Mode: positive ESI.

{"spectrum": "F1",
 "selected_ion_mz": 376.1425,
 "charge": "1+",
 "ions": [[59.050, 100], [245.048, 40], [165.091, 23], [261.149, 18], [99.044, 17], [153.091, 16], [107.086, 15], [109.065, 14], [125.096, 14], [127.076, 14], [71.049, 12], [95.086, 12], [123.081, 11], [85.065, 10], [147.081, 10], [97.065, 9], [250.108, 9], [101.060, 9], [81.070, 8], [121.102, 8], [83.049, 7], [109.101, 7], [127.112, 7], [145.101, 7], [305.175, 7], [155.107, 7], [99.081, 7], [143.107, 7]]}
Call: Ion formula probably C16H26NO7S+. This ion alone may not settle the call. Retention 3.4 min.
Fragment ions: m/z 59.050 C3H7O+; m/z 71.049 C4H7O+; m/z 81.070 C6H9+; m/z 83.049 C5H7O+; m/z 85.065 C5H9O+; m/z 95.086 C7H11+; m/z 97.065 C6H9O+; m/z 99.044 C5H7O2+; m/z 99.081 C6H11O+; m/z 101.060 C5H9O2+; m/z 107.086 C8H11+; m/z 109.065 C7H9O+; m/z 109.101 C8H13+; m/z 121.102 C9H13+; m/z 123.081 C8H11O+; m/z 125.096 C8H13O+; m/z 127.076 C7H11O2+; m/z 127.112 C8H15O+; m/z 143.107 C8H15O2+; m/z 145.101 C11H13+; m/z 147.081 C10H11O+; m/z 153.091 C9H13O2+; m/z 155.107 C9H15O2+; m/z 165.091 C10H13O2+; m/z 245.048 C10H13O5S+; m/z 250.108 C13H16NO4+

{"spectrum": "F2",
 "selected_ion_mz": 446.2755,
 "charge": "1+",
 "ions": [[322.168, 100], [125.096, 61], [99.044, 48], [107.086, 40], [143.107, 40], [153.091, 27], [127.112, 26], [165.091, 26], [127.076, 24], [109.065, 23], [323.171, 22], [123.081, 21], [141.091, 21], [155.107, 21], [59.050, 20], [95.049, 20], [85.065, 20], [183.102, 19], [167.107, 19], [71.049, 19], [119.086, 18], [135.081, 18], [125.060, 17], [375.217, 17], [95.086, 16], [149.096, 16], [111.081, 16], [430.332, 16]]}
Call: Likely formula C22H36O8 ([M+NH4]+, ion C22H40NO8+). Retention 3.5 min.
Fragment ions: m/z 59.050 C3H7O+; m/z 71.049 C4H7O+; m/z 85.065 C5H9O+; m/z 95.049 C6H7O+; m/z 95.086 C7H11+; m/z 99.044 C5H7O2+; m/z 107.086 C8H11+; m/z 109.065 C7H9O+; m/z 111.081 C7H11O+; m/z 119.086 C9H11+; m/z 123.081 C8H11O+; m/z 125.060 C7H9O2+; m/z 125.096 C8H13O+; m/z 127.076 C7H11O2+; m/z 127.112 C8H15O+; m/z 135.081 C9H11O+; m/z 141.091 C8H13O2+; m/z 143.107 C8H15O2+; m/z 149.096 C10H13O+; m/z 153.091 C9H13O2+; m/z 155.107 C9H15O2+; m/z 165.091 C10H13O2+; m/z 167.107 C10H15O2+; m/z 183.102 C10H15O3+; m/z 375.217 C22H31O5+ (H9NO3 lost)

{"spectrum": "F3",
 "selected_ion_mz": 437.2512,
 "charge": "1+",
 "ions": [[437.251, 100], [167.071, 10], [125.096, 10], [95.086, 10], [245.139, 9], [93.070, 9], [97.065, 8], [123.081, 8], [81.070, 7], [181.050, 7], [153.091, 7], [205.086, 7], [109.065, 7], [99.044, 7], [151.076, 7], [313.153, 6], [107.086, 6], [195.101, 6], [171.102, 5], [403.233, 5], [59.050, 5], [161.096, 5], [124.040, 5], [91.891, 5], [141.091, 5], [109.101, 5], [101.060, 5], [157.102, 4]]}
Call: Ion formula probably C22H38NaO7+. The call may need more than this one scan. Retention 3.5 min.
Fragment ions: m/z 59.050 C3H7O+; m/z 81.070 C6H9+; m/z 93.070 C7H9+; m/z 95.086 C7H11+; m/z 97.065 C6H9O+; m/z 99.044 C5H7O2+; m/z 101.060 C5H9O2+; m/z 107.086 C8H11+; m/z 109.065 C7H9O+; m/z 109.101 C8H13+; m/z 123.081 C8H11O+; m/z 125.096 C8H13O+; m/z 141.091 C8H13O2+; m/z 151.076 C9H11O2+; m/z 153.091 C9H13O2+; m/z 157.102 C12H13+; m/z 161.096 C11H13O+; m/z 167.071 C9H11O3+; m/z 171.102 C9H15O3+; m/z 181.050 C9H9O4+; m/z 195.101 C11H15O3+; m/z 205.086 C12H13O3+; m/z 245.139 C12H21O5+; m/z 437.251 precursor

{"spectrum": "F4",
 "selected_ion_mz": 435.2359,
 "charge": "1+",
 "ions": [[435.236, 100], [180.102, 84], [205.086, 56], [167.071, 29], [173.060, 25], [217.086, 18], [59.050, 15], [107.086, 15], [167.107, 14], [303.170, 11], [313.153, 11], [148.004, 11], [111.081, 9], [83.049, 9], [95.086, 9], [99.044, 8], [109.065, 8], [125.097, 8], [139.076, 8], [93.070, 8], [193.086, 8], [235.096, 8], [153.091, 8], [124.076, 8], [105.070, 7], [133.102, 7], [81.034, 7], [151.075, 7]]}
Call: Ion formula probably C22H36NaO7+. This ion alone may not settle the call. Retention 3.6 min.
Fragment ions: m/z 59.050 C3H7O+; m/z 81.034 C5H5O+; m/z 83.049 C5H7O+; m/z 93.070 C7H9+; m/z 95.086 C7H11+; m/z 99.044 C5H7O2+; m/z 105.070 C8H9+; m/z 107.086 C8H11+; m/z 109.065 C7H9O+; m/z 111.081 C7H11O+; m/z 125.097 C8H13O+; m/z 133.102 C10H13+; m/z 139.076 C8H11O2+; m/z 151.075 C9H11O2+; m/z 153.091 C9H13O2+; m/z 167.071 C9H11O3+; m/z 167.107 C10H15O2+; m/z 173.060 C11H9O2+; m/z 193.086 C11H13O3+; m/z 205.086 C12H13O3+; m/z 217.086 C13H13O3+; m/z 435.236 precursor

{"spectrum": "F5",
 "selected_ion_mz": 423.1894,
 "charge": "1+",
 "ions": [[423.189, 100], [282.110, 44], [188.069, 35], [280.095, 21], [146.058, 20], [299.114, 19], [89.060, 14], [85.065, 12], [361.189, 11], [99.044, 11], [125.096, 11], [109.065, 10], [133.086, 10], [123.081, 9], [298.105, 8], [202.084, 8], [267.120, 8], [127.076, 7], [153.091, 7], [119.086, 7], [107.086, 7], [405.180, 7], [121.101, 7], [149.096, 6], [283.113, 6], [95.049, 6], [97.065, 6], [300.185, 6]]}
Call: Ion formula probably C22H28N2NaO5+. Retention 3.6 min.
Fragment ions: m/z 85.065 C5H9O+; m/z 95.049 C6H7O+; m/z 97.065 C6H9O+; m/z 99.044 C5H7O2+; m/z 107.086 C8H11+; m/z 109.065 C7H9O+; m/z 119.086 C9H11+; m/z 121.101 C9H13+; m/z 123.081 C8H11O+; m/z 125.096 C8H13O+; m/z 127.076 C7H11O2+; m/z 146.058 C7H9NNaO+; m/z 149.096 C10H13O+; m/z 153.091 C9H13O2+; m/z 188.069 C9H11NNaO2+; m/z 202.084 C10H13NNaO2+; m/z 267.120 C12H20NaO5+; m/z 280.095 C15H15NNaO3+; m/z 282.110 C15H17NNaO3+; m/z 298.105 C15H17NNaO4+; m/z 299.114 C15H18NNaO4+•; m/z 361.189 C21H26N2NaO2+ (CH2O3 lost); m/z 405.180 C22H26N2NaO4+ (H2O lost); m/z 423.189 precursor

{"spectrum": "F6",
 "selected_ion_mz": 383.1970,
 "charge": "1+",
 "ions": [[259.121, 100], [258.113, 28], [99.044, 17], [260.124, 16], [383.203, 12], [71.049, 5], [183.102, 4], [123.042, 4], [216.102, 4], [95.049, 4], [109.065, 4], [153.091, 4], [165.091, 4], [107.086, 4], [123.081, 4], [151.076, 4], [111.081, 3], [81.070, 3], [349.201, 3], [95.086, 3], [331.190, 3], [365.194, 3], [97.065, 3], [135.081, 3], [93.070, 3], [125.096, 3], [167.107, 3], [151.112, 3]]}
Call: Ion formula probably C22H27N2O4+. Retention 3.6 min.
Fragment ions: m/z 71.049 C4H7O+; m/z 95.049 C6H7O+; m/z 99.044 C5H7O2+; m/z 183.102 C10H15O3+; m/z 216.102 C13H14NO2+; m/z 258.113 C15H16NO3+; m/z 259.121 C15H17NO3+•

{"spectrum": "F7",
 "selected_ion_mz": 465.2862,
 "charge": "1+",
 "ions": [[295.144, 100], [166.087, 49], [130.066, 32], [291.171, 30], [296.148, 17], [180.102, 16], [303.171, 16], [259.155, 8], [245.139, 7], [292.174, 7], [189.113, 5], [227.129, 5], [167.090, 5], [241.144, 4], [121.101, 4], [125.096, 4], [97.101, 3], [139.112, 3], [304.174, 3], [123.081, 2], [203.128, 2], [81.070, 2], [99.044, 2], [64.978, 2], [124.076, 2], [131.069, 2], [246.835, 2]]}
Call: Low-mass fragments fit 166.087 C9H12NO2+, 130.066 C9H8N+. Retention 4.2 min.

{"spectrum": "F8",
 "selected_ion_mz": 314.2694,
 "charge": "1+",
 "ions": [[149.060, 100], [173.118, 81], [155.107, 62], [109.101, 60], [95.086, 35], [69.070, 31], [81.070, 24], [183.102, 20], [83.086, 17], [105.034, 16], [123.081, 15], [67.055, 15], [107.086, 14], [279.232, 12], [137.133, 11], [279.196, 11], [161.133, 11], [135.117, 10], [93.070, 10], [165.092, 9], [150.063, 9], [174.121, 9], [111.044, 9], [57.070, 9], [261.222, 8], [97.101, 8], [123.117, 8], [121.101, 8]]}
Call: Composition C18H36NO3+; not identified further. Retention 4.5 min.
Fragment ions: m/z 57.070 C4H9+; m/z 67.055 C5H7+; m/z 69.070 C5H9+; m/z 81.070 C6H9+; m/z 83.086 C6H11+; m/z 93.070 C7H9+; m/z 95.086 C7H11+; m/z 97.101 C7H13+; m/z 105.034 C7H5O+; m/z 107.086 C8H11+; m/z 109.101 C8H13+; m/z 111.044 C6H7O2+; m/z 121.101 C9H13+; m/z 123.081 C8H11O+; m/z 123.117 C9H15+; m/z 135.117 C10H15+; m/z 137.133 C10H17+; m/z 155.107 C9H15O2+; m/z 161.133 C12H17+; m/z 165.092 C10H13O2+; m/z 173.118 C9H17O3+; m/z 261.222 C18H29O+ (2 H2O + NH3 lost); m/z 279.232 C18H31O2+ (H2O + NH3 lost)

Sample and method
Sample origin: Homo sapiens
Acquired on: Q Exactive
Study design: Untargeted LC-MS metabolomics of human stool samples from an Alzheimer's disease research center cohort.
Sample metadata: material: stool
Title: U19 Stanford ADRC Samples
